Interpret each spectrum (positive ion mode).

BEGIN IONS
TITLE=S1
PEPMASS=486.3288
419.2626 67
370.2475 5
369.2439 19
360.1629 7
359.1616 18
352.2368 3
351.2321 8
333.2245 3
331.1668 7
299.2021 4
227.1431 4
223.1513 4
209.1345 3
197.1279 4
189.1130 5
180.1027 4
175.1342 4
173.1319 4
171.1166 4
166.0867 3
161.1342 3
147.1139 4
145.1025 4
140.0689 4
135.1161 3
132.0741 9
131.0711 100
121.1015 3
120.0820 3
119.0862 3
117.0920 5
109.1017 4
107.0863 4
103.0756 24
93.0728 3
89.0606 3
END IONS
Best ion formula, uncertain: C22H48NO10+. This spectrum alone may not be enough to confirm it. Estimated probability 0.69. It comes off at 4.5 min.
Peaks: 103.0756 C5H11O2+; 109.1017 C8H13+; 117.0920 C6H13O2+; 131.0711 C6H11O3+; 145.1025 C11H13+; 171.1166 C13H15+; 175.1342 C9H19O3+; 180.1027 C10H14NO2+; 189.1130 C9H17O4+

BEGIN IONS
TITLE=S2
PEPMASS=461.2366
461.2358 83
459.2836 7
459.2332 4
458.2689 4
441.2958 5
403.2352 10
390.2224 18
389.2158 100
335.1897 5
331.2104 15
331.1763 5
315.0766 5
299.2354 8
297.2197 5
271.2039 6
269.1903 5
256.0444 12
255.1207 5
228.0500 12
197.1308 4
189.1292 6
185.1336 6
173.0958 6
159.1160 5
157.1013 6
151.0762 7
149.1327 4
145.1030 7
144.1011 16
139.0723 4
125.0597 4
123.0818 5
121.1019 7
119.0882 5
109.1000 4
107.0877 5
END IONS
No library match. Formula: undetermined. By mass alone: 123.0818 C8H11O+, 121.1019 C9H13+. It comes off at 4.6 min.

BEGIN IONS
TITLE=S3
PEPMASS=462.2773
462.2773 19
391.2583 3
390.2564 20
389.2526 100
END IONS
Best ion formula, uncertain: C21H42NaO9+. The selected precursor is its M+1 isotope peak. Estimated probability 0.79. It comes off at 4.7 min.

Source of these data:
Species: Mus musculus
Instrument: maXis
Preparation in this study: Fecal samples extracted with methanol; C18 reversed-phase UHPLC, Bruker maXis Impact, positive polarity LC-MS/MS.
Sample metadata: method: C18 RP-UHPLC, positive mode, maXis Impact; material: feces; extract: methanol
Data set: SEED Mouse Fecal
Repository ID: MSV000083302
